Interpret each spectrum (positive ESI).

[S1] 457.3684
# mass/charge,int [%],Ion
119.0859,85,C9H11+
121.1011,65,C9H13+
147.1163,64,C11H15+
159.1181,64,C12H15+
161.1330,68,C12H17+
175.1481,66,C13H19+
189.1631,81,
191.1789,90,C14H23+
201.1638,100,C15H21+
203.1786,63,
Assignment: Likely formula C30H48O3 ([M+H]+, ion C30H49O3+). Retention 379 s.

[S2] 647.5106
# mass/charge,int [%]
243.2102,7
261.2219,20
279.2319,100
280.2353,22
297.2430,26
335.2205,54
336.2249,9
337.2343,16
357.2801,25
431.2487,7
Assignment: Unknown. Retention 387 s.

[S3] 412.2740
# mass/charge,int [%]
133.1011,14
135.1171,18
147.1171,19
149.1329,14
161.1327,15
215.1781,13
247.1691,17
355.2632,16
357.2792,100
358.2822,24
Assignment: Low-mass fragments fit 161.1327 C12H17+, 149.1329 C11H17+, 147.1171 C11H15+, 135.1171 C10H15+, 133.1011 C10H13+. Retention 390 s.

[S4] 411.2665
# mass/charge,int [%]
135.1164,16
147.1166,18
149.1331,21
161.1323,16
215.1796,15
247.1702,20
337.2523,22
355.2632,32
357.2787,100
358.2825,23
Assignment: Low-mass fragments fit 161.1323 C12H17+, 149.1331 C11H17+, 147.1166 C11H15+. Retention 391 s.

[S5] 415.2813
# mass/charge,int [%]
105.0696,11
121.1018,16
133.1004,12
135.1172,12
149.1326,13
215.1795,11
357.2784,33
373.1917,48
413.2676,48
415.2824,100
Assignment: Best ion formula, uncertain: C24H40NaO4+. Retention 395 s.

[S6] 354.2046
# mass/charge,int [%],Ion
95.0868,82,
107.0855,79,C8H11+
119.0862,89,C9H11+
121.1021,82,C9H13+
133.1009,93,C10H13+
135.1164,88,C10H15+
147.1167,88,C11H15+
161.1328,99,C12H17+
215.1790,100,C16H23+
247.1708,68,
Assignment: Likely formula C20H29NO3 ([M+Na]+, ion C20H29NNaO3+). This ion alone may not settle the call. Retention 398 s.

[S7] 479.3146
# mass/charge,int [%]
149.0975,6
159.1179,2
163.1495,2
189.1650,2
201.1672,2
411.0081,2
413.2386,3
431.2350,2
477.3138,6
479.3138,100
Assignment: Best ion formula, uncertain: C29H44NaO4+. This ion alone may not settle the call. Retention 406 s.

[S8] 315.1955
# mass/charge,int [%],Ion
121.1001,10,
145.0645,9,C10H9O+
147.0801,9,C10H11O+
157.0650,10,C11H9O+
171.0802,12,C12H11O+
187.1127,100,C13H15O+
188.1156,8,
199.1107,12,
213.1261,15,
313.2357,16,
Assignment: Best ion formula, uncertain: C20H27O3+. This ion alone may not settle the call. Retention 407 s.

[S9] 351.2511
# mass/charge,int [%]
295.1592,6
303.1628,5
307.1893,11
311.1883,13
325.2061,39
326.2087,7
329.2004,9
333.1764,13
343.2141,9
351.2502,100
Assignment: Ion formula C19H36NaO4+; adduct and structure open. This ion alone may not settle the call. Retention 414 s.

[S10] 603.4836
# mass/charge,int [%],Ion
123.1165,6,C9H15+
137.1331,6,C10H17+
235.2059,6,C16H27O+
243.2141,7,
253.2176,7,C16H29O2+
261.2211,16,C18H29O+
279.2321,100,C18H31O2+
280.2363,24,
297.2417,27,
577.3413,13,
Assignment: Likely formula C34H66O8 ([M+H]+, ion C34H67O8+). A better scan would help confirm this. Retention 415 s.

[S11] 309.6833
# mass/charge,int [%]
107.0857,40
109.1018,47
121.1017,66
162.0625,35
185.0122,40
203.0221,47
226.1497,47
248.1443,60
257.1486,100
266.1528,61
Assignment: Low-mass fragments fit 109.1018 C8H13+, 107.0857 C8H11+. Retention 420 s.

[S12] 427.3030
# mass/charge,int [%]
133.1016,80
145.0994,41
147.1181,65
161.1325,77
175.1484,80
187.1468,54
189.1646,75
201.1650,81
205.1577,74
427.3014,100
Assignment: Low-mass fragments fit 161.1325 C12H17+, 133.1016 C10H13+. Retention 423 s.

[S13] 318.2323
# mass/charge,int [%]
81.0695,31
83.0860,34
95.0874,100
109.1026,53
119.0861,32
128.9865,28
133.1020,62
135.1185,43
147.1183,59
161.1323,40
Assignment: Low-mass fragments fit 83.0860 C6H11+, 81.0695 C6H9+. Retention 428 s.

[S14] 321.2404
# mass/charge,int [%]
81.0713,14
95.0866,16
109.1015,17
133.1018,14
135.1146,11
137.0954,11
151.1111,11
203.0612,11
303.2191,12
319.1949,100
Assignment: Ion formula C18H34NaO3+; adduct and structure open. This ion alone may not settle the call. Retention 429 s.

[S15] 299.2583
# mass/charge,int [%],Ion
81.0714,61,
83.0869,46,
93.0708,38,C7H9+
95.0864,100,C7H11+
97.1018,39,C7H13+
107.0860,43,C8H11+
109.1015,65,C8H13+
121.1015,51,C9H13+
133.1015,46,C10H13+
135.1171,43,C10H15+
Assignment: A weak lead: FA 18:1;O, C18H34O3, [M+H]+. Retention 430 s.

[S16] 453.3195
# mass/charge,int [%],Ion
115.0363,11,C3H8NaO3+
133.1017,2,C10H13+
135.1172,3,C10H15+
147.1170,4,C11H15+
189.1624,4,
198.1291,2,
203.1788,3,
337.2098,5,
355.2167,5,
453.3190,100,C24H46NaO6+ precursor
Assignment: [M+Na]+ of C24H46O6; a weak lead is Sorbitan stearate, CCCCCCCCCCCCCCCCCC(=O)OCC(O)C1OCC(O)C1O or something close to it. A better scan would help confirm this. Retention 442 s.
Candidates for C24H46O6 [M+Na]+, with the chance of each: Sorbitan stearate, CCCCCCCCCCCCCCCCCC(=O)OCC(O)C1OCC(O)C1O (0.58); CC(C)CCCCCCCCCCCCCCC(=O)OCC(O)C1OCC(O)C1O (0.03); none of these (0.39)

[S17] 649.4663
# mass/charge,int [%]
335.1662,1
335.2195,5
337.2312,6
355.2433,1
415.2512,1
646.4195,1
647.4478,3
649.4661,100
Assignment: Best ion formula, uncertain: C36H66NaO8+. This ion alone may not settle the call. Retention 449 s.

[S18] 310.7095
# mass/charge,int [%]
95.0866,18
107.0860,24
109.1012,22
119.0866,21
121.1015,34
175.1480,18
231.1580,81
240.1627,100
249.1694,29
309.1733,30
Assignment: Low-mass fragments fit 109.1012 C8H13+, 107.0860 C8H11+. Retention 469 s.

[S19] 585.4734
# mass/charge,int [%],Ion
95.0864,10,C7H11+
109.1018,11,C8H13+
123.1171,9,C9H15+
135.1174,10,C10H15+
217.1956,9,C16H25+
235.2047,9,
261.2215,26,C18H29O+
279.2323,100,C18H31O2+
280.2351,23,
297.2426,26,C18H33O3+
Assignment: Best ion formula, uncertain: C34H65O7+. Retention 469 s.

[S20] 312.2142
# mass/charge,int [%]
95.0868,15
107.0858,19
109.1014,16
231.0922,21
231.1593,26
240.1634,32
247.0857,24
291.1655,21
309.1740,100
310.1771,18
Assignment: Low-mass fragments fit 109.1014 C8H13+, 107.0858 C8H11+. Retention 470 s.

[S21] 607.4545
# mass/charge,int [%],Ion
293.2096,2,C16H30NaO3+
337.2353,26,C18H34NaO4+
338.2384,5,
355.2301,1,
605.4249,1,
607.4550,100,C34H64NaO7+ precursor
Assignment: Best ion formula, uncertain: C34H64NaO7+. Retention 470 s.

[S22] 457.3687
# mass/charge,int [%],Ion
121.1016,12,C9H13+
133.1011,11,C10H13+
147.1162,11,C11H15+
161.1324,12,C12H17+
163.1484,16,C12H19+
189.1636,28,C14H21+
191.1788,62,C14H23+
203.1801,100,C15H23+
204.1845,16,
249.1851,20,C16H25O2+
Assignment: [M+H]+ of C30H48O3; a weak lead is Oleanolic acid, CC1(C)CCC2(C(=O)O)CCC3(C)C(=CCC4C5(C)CCC(O)C(C)(C)C5CCC43C)C2C1 or something close to it. Retention 485 s.
Candidates for C30H48O3 [M+H]+, with the chance of each: Oleanolic acid, CC1(C)CCC2(C(=O)O)CCC3(C)C(=CCC4C5(C)CCC(O)C(C)(C)C5CCC43C)C2C1 (0.21); Ursolic acid, CC1CCC2(C(=O)O)CCC3(C)C(=CCC4C5(C)CCC(O)C(C)(C)C5CCC43C)C2C1C (0.12); Katonic acid, CC1(C(=O)O)CCC2(C)CCC3(C)C(=CCC4C5(C)CCC(O)C(C)(C)C5CCC43C)C2C1 (0.07); Ursolic acid (Malol), CC1CC(C(=O)O)C2CCC3(C)C(=CCC4C5(C)CCC(O)C(C)(C)C5CCC43C)C2C1C (0.05); Oleanolic Acid (Caryophyllin), CC1(C)CC(C(=O)O)C2CCC3(C)C(=CCC4C5(C)CCC(O)C(C)(C)C5CCC43C)C2C1 (0.05); none of these (0.50)

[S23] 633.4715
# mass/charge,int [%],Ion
319.2245,11,C18H32NaO3+
337.2353,100,C18H34NaO4+
338.2385,20,
339.2416,3,
353.2302,3,
630.4414,3,
631.4556,8,
633.4713,37,C36H66NaO7+ precursor
Assignment: Likely formula C36H66O7 ([M+Na]+, ion C36H66NaO7+). Retention 486 s.
Candidates for C36H66O7 [M+Na]+, with the chance of each: CCCCCC=CCC(O)C(O)CCCCCCCC(=O)OC(CCCCCCCC(=O)O)C(O)CC=CCCCCC (in silico) (0.06); CCCCCC=CCC(O)C(O)CCCCCCCC(=O)OC(CC=CCCCCC)C(O)CCCCCCCC(=O)O (in silico) (0.03); CCCCCCC(O)CC=CCCCCCCC(O)C(=O)OC(CCCCCCC=CCC(O)CCCCCC)C(=O)O (in silico) (0.03); none of these (0.88)

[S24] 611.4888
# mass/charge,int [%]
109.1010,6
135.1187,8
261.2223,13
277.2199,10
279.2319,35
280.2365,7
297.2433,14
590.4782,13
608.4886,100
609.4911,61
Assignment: Best ion formula, uncertain: C36H67O7+. This ion alone may not settle the call. Some main peaks are unassigned, so the spectrum may be mixed. Retention 487 s.

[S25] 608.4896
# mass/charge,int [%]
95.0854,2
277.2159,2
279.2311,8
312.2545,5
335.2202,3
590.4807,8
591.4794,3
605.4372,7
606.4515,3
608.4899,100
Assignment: Best ion formula, uncertain: C36H66NO6+. Retention 488 s.

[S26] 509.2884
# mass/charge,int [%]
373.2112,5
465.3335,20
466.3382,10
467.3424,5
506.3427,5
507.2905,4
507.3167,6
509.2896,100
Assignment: Best ion formula, uncertain: C29H42NaO6+. This ion alone may not settle the call. Retention 491 s.

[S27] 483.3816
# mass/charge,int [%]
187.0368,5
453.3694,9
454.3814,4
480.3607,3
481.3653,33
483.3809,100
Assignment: Best ion formula, uncertain: C30H52NaO3+. A better scan would help confirm this. Retention 496 s.

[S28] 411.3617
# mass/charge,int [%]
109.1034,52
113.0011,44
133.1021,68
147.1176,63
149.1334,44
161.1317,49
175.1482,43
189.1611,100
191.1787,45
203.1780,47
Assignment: Best ion formula, uncertain: C29H47O+. A better scan would help confirm this. Retention 498 s.

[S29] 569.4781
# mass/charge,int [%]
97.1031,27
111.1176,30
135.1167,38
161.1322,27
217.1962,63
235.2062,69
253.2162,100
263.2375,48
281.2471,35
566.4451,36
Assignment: Tentative formulas, best first: C34H65O6+ (78% of fragment height). Top candidate: [M+H]+ of C34H64O6. Under C34H65O6+: fragment formulas: 281.2471 C18H33O2+, 263.2375 C18H31O+, 253.2162 C16H29O2+, 235.2062 C16H27O+, 217.1962 C16H25+, 161.1322 C12H17+, 135.1167 C10H15+, 111.1176 C8H15+. Retention 499 s.

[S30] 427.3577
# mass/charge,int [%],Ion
90.9790,57,
113.0006,36,
147.1181,34,
165.0917,90,C10H13O2+
175.1490,47,C13H19+
177.1647,36,C13H21+
201.1654,44,
215.1783,35,
409.3460,100,C29H45O+ loss of H2O
425.3130,35,
Assignment: Best ion formula, uncertain: C29H47O2+. Retention 501 s.
Candidates for C29H46O2 [M+H]+, with the chance of each: (3beta,23E)-3-Hydroxy-27-norcycloart-23-en-25-one, CC(=O)C=CCC(C)C1CCC2(C)C3CCC4C(C)(C)C(O)CCC45CC35CCC12C (0.10); CC1C(O)CCC2(C)C1CCC1(C)C2CC=C2C3CC(C)(C)CCC3(C=O)CCC21C (0.04); zymosterol intermediate 1c, CC(=O)C1C(O)CCC2(C)C3=C(CCC12)C1CCC(C(C)CCC=C(C)C)C1(C)CC3 (0.03); none of these (0.83)

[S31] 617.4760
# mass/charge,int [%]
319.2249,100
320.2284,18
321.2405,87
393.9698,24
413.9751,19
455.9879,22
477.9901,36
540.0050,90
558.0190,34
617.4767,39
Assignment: Best ion formula, uncertain: C36H66NaO6+. A better scan would help confirm this. Some main peaks are unassigned, so the spectrum may be mixed. Retention 509 s.

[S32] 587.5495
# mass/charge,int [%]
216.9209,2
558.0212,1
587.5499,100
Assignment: Ion formula C36H72N2NaO2+; adduct and structure open. This ion alone may not settle the call. Retention 625 s.

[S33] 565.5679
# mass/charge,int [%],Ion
158.9628,9,
281.2934,16,
282.2797,73,C18H36NO+
283.2860,23,
299.3057,27,C18H39N2O+
309.3289,14,
310.3106,100,C20H40NO+
311.3165,15,
327.3403,15,
565.5691,8,C36H73N2O2+ precursor
Assignment: [M+H]+ of C36H72N2O2; a weak lead is N-[2-(hexadecanoylamino)ethyl]octadecanamide, CCCCCCCCCCCCCCCCCC(=O)NCCNC(=O)CCCCCCCCCCCCCCC or something close to it. A better scan would help confirm this. Retention 626 s.
Candidates for C36H72N2O2 [M+H]+, with the chance of each: N-[2-(hexadecanoylamino)ethyl]octadecanamide, CCCCCCCCCCCCCCCCCC(=O)NCCNC(=O)CCCCCCCCCCCCCCC (0.67); none of these (0.33)

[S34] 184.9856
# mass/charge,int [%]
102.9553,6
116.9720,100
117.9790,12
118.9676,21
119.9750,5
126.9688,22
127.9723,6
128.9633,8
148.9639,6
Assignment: Likely inorganic or metal-containing ion. Retention 642 s.

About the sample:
Source: Mus musculus
Acquired on: maXis
Preparation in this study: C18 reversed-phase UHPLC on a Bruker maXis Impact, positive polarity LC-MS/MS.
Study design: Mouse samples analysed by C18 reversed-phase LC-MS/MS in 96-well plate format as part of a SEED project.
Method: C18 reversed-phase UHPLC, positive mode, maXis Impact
Project: SEED - select analysis files
Keywords: SEED
